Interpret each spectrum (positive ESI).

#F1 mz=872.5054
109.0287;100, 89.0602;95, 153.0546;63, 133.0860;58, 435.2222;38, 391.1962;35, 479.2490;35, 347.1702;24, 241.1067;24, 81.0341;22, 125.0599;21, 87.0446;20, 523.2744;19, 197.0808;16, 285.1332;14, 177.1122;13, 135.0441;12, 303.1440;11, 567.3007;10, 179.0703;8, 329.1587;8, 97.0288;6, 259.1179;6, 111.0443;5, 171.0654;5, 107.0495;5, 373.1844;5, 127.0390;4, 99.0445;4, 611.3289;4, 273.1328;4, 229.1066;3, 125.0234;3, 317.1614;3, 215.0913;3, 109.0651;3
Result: Low-mass fragments fit 153.0546 C8H9O3+, 133.0860 C6H13O3+, 125.0599 C7H9O2+, 111.0443 C6H7O2+, 109.0287 C6H5O2+, 107.0495 C7H7O+, 97.0288 C5H5O2+, 89.0602 C4H9O2+, 87.0446 C4H7O2+, 81.0341 C5H5O+. Possible markers: 133.0860 (polyethylene glycol unit), 89.0602 (polyethylene glycol unit). No formula scored well. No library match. Retention time: 4.7 min.

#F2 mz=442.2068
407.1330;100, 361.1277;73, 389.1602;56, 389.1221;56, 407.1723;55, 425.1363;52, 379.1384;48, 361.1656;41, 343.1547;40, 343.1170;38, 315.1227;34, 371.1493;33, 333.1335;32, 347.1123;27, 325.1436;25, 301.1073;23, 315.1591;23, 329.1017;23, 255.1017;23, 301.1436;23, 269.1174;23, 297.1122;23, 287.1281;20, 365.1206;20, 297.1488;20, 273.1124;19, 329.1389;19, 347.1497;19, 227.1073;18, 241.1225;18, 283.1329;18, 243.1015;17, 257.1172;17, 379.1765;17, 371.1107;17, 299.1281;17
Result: Likely formula C21H28O9 ([M+NH4]+, ion C21H32NO9+). Retention time: 4.7 min.

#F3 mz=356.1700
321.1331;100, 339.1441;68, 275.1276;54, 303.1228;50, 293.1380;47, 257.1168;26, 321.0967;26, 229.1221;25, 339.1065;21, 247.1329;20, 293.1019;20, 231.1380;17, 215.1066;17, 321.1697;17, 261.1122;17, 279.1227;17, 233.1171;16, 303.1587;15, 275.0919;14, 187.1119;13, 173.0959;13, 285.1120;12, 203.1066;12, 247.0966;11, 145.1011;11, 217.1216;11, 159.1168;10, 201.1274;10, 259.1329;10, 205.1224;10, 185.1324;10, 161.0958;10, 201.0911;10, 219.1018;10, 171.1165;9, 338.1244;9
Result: Likely formula C17H22O7 ([M+NH4]+, ion C17H26NO7+). Estimated probability 0.98. Retention time: 4.7 min.
Fragment ions: 145.1011 = C11H13+; 159.1168 = C12H15+; 161.0958 = C11H13O+; 171.1165 = C13H15+; 173.0959 = C12H13O+; 185.1324 = C14H17+; 187.1119 = C13H15O+; 201.1274 = C14H17O+; 203.1066 = C13H15O2+; 205.1224 = C13H17O2+; 215.1066 = C14H15O2+; 219.1018 = C13H15O3+; 229.1221 = C15H17O2+; 231.1380 = C15H19O2+; 233.1171 = C14H17O3+; 247.0966 = C14H15O4+; 247.1329 = C15H19O3+; 259.1329 = C16H19O3+; 261.1122 = C15H17O4+; 275.0919 = C15H15O5+; 275.1276 = C16H19O4+; 279.1227 = C15H19O5+; 285.1120 = C17H17O4+; 293.1019 = C15H17O6+; 303.1228 = C17H19O5+; 339.1441 = C17H23O7+

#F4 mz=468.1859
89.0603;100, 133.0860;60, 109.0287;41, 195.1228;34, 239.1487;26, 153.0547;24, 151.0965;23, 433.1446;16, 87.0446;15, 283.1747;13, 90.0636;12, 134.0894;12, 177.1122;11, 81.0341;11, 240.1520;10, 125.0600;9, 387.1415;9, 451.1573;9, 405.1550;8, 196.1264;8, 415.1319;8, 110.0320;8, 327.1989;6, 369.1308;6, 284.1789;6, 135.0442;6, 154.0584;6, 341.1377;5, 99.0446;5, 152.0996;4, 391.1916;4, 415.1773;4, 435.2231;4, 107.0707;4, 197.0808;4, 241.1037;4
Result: Likely formula C22H26O10 ([M+NH4]+, ion C22H30NO10+). This scan alone may not settle the call. Estimated probability 0.79. Retention time: 4.8 min.
Fragment ions: 81.0341 = C5H5O+; 87.0446 = C4H7O2+; 89.0603 = C4H9O2+; 99.0446 = C5H7O2+; 109.0287 = C6H5O2+; 125.0600 = C7H9O2+; 133.0860 = C6H13O3+; 135.0442 = C8H7O2+; 151.0965 = C6H15O4+; 153.0547 = C8H9O3+; 177.1122 = C8H17O4+; 195.1228 = C8H19O5+; 239.1487 = C10H23O6+; 405.1550 = C21H25O8+

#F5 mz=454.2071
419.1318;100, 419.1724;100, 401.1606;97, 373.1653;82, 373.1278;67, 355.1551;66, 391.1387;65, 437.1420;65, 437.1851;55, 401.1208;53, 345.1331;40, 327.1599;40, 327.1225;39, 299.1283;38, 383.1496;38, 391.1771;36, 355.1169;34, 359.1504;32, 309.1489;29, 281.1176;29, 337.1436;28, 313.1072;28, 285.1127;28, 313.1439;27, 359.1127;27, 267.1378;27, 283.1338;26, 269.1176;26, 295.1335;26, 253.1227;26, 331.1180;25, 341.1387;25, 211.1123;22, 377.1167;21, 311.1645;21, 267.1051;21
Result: Likely formula C22H28O9 ([M+NH4]+, ion C22H32NO9+). Estimated probability 0.95. Retention time: 4.8 min.
Fragment ions: 211.1123 = C15H15O+; 295.1335 = C19H19O3+; 309.1489 = C20H21O3+; 311.1645 = C20H23O3+; 313.1439 = C19H21O4+; 327.1599 = C20H23O4+; 337.1436 = C21H21O4+; 341.1387 = C20H21O5+; 355.1551 = C21H23O5+; 359.1127 = C19H19O7+; 359.1504 = C20H23O6+; 373.1653 = C21H25O6+; 383.1496 = C22H23O6+; 391.1387 = C20H23O8+; 391.1771 = C21H27O7+; 401.1606 = C22H25O7+; 419.1724 = C22H27O8+

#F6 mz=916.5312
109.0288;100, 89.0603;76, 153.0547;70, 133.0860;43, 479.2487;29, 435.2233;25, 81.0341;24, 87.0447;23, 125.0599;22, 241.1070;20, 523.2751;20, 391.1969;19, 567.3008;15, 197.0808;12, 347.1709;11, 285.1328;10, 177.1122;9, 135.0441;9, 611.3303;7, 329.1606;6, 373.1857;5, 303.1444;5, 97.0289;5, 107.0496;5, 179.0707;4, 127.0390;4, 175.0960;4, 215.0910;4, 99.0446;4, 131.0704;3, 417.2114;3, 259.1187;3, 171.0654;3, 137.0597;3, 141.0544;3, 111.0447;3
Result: Low-mass fragments fit 153.0547 C8H9O3+, 133.0860 C6H13O3+, 125.0599 C7H9O2+, 109.0288 C6H5O2+, 89.0603 C4H9O2+, 87.0447 C4H7O2+, 81.0341 C5H5O+. Possible markers: 133.0860 (polyethylene glycol unit), 89.0603 (polyethylene glycol unit). No formula scored well. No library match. Retention time: 4.8 min.

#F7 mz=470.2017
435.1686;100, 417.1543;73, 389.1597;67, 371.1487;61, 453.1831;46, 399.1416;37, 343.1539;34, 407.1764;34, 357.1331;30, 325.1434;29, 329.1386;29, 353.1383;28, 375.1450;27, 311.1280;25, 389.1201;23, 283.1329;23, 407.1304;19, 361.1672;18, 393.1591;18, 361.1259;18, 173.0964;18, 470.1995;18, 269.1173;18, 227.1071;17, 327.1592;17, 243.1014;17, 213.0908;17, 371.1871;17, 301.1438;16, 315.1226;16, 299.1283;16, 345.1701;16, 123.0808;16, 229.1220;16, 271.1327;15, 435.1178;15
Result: Likely formula C22H28O10 ([M+NH4]+, ion C22H32NO10+). Retention time: 4.9 min.

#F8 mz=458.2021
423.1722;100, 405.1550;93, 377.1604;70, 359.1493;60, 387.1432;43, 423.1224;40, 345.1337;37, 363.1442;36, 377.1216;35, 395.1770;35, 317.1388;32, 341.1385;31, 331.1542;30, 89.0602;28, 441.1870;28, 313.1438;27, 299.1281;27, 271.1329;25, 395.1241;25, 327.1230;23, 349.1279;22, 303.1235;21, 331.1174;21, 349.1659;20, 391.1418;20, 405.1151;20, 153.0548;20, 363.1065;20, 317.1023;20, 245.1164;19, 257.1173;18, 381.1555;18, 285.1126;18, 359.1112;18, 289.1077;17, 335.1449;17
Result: Likely formula C21H28O10 ([M+NH4]+, ion C21H32NO10+). Estimated probability 0.97. Retention time: 4.9 min.
Fragment ions: 89.0602 = C4H9O2+; 153.0548 = C8H9O3+; 299.1281 = C18H19O4+; 313.1438 = C19H21O4+; 317.1388 = C18H21O5+; 327.1230 = C19H19O5+; 331.1542 = C19H23O5+; 341.1385 = C20H21O5+; 345.1337 = C19H21O6+; 349.1659 = C19H25O6+; 359.1493 = C20H23O6+; 363.1442 = C19H23O7+; 377.1604 = C20H25O7+; 381.1555 = C19H25O8+; 405.1550 = C21H25O8+

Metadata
Source given for the study: environmental samples
MS platform: Q Exactive
Preparation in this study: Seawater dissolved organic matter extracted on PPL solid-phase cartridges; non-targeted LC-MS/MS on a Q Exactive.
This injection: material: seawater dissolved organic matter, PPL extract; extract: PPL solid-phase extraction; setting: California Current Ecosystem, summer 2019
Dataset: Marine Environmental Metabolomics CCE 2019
